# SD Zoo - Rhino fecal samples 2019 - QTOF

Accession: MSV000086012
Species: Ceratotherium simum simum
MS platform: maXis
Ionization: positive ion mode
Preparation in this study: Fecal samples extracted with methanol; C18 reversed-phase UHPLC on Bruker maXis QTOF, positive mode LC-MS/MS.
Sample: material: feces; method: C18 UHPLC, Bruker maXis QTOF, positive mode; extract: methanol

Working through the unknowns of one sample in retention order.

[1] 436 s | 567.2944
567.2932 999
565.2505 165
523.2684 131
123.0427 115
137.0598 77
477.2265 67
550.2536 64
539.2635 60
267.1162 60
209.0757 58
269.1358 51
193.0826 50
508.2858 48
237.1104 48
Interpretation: Losses from the precursor: C2H4 to 539.2635.

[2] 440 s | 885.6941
177.1642 999 C13H21+
883.5965 295
425.3429 265 C29H45O2+
178.1669 168
203.1777 147
379.3410 128
189.1627 100 C14H21+
249.1843 69 C16H25O2+
149.1303 57
397.3503 56
181.0834 55
191.1798 54 C14H23+
426.3425 51
427.3518 43
Interpretation: Ion formula probably C58H93O6+. Another ion of the same compound would help confirm this.

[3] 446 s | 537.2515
537.2486 999 precursor
464.2198 261 C31H30NO3+ (CH3N3O lost)
465.2231 116
509.2530 71 C31H33N4O3+ (CO lost)
535.3659 37
519.2419 37 C32H31N4O3+ (H2O lost)
535.2788 30
449.2219 30
478.2340 29
463.2553 28
137.0573 28
255.1203 28
123.0393 27
340.3215 27
Interpretation: C32H33N4O4+; most likely C32H32N4O4 as [M+H]+. No structure assigned. A better scan would help confirm this.
Possible structures for C32H32N4O4 [M+H]+ (probability): C=Cc1c(C)c2cc3nc(cc4[nH]c(cc5nc(cc1[nH]2)C(C)=C5CC)c(C)c4C(=O)O)C(CCC(=O)O)=C3C 8% | CCC1=C(C)C2=CC3=NC(=CC4=NC(=CC5=NC(=CC1=N2)C(C)=C5)C(C)=C4CCC(=O)O)C(CCC(=O)O)=C3C 4% | other 88%

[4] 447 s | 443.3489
177.1635 999 C13H21+
189.1641 303 C14H21+
123.0411 227
121.1012 189 C9H13+
203.1809 162 C15H23+
255.1214 162
93.0690 129 C7H9+
107.0849 127 C8H11+
425.3433 126 C29H45O2+ (H2O lost)
197.0759 123
149.1334 120 C11H17+
121.0615 118
178.1665 107
135.1150 105
Interpretation: C29H47O3+; most likely C29H46O3 as [M+H]+. No structure assigned. Class: Prenol lipids.

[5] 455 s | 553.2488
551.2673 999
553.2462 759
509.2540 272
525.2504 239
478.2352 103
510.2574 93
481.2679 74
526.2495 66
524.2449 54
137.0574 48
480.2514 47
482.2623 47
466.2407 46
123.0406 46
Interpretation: Ion formula probably C32H33N4O5+. A better scan would help confirm this.

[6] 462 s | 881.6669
395.3316 999 C28H43O+
396.3349 367
397.3438 320 C28H45O+
441.3352 310 C29H45O3+
189.1632 248 C14H21+
177.1639 234 C13H21+
201.1638 192 C15H21+
203.1785 187 C15H23+
423.3286 172 C29H43O2+
149.1317 152 C11H17+
442.3351 143
175.1499 143
383.2936 137 C26H39O2+
377.3241 131 C21H45O5+
Interpretation: Ion formula probably C58H89O6+.
Possible structures for C29H44O3 [2M+H]+ (probability): CC1C(=O)CCC2(C)C1CCC1(C)C2CC=C2C3CC(C)(C)CCC3(C(=O)O)CCC21C 21% | C=C1CCC2(C(=O)O)CCC3(C)C(=CCC4C5(C)CCC(O)C(C)C5CCC43C)C2C1C 5% | other 74%

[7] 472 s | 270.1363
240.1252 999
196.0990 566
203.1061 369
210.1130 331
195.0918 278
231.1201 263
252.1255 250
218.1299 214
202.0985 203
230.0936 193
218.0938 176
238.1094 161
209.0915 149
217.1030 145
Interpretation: Losses from the precursor: H2O to 252.1255, CH2O to 240.1252, CH4O to 238.1094.

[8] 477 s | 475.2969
251.0466 999 C12H12O4P+
307.1100 993 C16H20O4P+
363.1731 820 C20H28O4P+
308.1115 190
364.1791 166
123.0441 163
197.0788 89
252.0503 86
137.0574 81
419.2359 68 C24H36O4P+ (C4H8 lost)
181.0840 65
211.0929 55
237.1082 52
195.0996 52
Interpretation: C28H44O4P+; most likely C28H43O4P as [M+H]+. No structure assigned. Class: Organic phosphoric acids and derivatives.
Possible structures for C28H43O4P [M+H]+ (probability): bis(2,4-ditert-butylphenyl) hydrogen phosphate, CC(C)(C)c1ccc(OP(=O)(O)Oc2ccc(C(C)(C)C)cc2C(C)(C)C)c(C(C)(C)C)c1 30% | bis(2,6-ditert-butylphenyl) hydrogen phosphate, CC(C)(C)c1cccc(C(C)(C)C)c1OP(=O)(O)Oc1c(C(C)(C)C)cccc1C(C)(C)C 7% | CC(C)(C)CC(C)(C)c1ccc(OP(=O)(O)Oc2ccc(C(C)(C)CC(C)(C)C)cc2)cc1 4% | bis(3,5-ditert-butylphenyl) hydrogen phosphate, CC(C)(C)c1cc(OP(=O)(O)Oc2cc(C(C)(C)C)cc(C(C)(C)C)c2)cc(C(C)(C)C)c1 3% | other 56%

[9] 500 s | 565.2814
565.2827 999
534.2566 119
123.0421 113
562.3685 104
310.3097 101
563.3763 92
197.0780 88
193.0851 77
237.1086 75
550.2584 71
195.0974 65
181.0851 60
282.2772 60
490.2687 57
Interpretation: Ion formula probably C34H37N4O4+. A better scan would help confirm this.
Possible structures for C34H36N4O4 [M+H]+ (probability): CCCCc1nc(C)n(-c2ccc3c(c2)C(O)CC3)c(=O)c1Cc1ccc(-c2ccccc2C(=NOC)NC=O)cc1 22% | C=Cc1c2[nH]c(c1C)C=C1NC(=C3c4[nH]c(c(C)c4C(=O)C3C(=O)OC)C=c3[nH]c(c(C=O)c3CC)=C2)C(CC)C1C 6% | other 72%

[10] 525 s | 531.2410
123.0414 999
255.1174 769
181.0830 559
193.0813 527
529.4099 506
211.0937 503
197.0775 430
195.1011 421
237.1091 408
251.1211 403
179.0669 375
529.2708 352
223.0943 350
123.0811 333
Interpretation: Ion formula probably C25H39O12+. A better scan would help confirm this. Some main peaks are unassigned, so the spectrum may be mixed.

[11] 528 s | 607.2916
607.2932 999 precursor
547.2708 223 C34H35N4O3+ (C2H4O2 lost)
548.2764 92
123.0412 55
197.0793 51
461.2292 43 C29H33O5+
255.1187 37
195.1019 37
253.1439 32
181.0842 30
209.0751 30
223.0987 30 C13H11N4+
460.2239 29
323.1459 29
Interpretation: Ion formula probably C36H39N4O5+. A better scan would help confirm this.

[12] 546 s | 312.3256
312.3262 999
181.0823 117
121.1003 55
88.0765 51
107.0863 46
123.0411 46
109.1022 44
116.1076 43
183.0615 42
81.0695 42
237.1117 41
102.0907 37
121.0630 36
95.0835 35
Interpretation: Ion formula probably C20H42NO+. A better scan would help confirm this.

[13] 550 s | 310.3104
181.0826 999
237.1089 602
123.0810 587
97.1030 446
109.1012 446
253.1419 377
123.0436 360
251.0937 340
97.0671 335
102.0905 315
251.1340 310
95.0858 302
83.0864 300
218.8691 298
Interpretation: Ion formula probably C20H40NO+. A better scan would help confirm this. Some main peaks are unassigned, so the spectrum may be mixed.

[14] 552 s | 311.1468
181.0838 999
123.0427 548
309.1299 465
311.1489 393 precursor
309.1687 373
95.0859 325 C7H11+
253.1417 318
111.0818 303 C7H11O+
251.1268 303
109.1013 296 C8H13+
183.0613 285
237.1089 278
97.1007 255 C7H13+
121.1025 255 C9H13+
Interpretation: Ion formula probably C14H24NaO6+.

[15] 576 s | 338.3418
83.0856 999 C6H11+
135.1166 891 C10H15+
97.1017 686 C7H13+
95.0855 658 C7H11+
107.0856 652 C8H11+
121.1014 646 C9H13+
149.1321 630 C11H17+
109.1015 612 C8H13+
97.0648 548 C6H9O+
338.3420 543 precursor
100.0761 486 C5H10NO+
81.0707 484 C6H9+
163.1488 429 C12H19+
303.3040 425 C22H39+ (H2O + NH3 lost)
Interpretation: C22H44NO+; most likely C22H43NO as [M+H]+. No structure assigned. Class: Fatty Acyls.
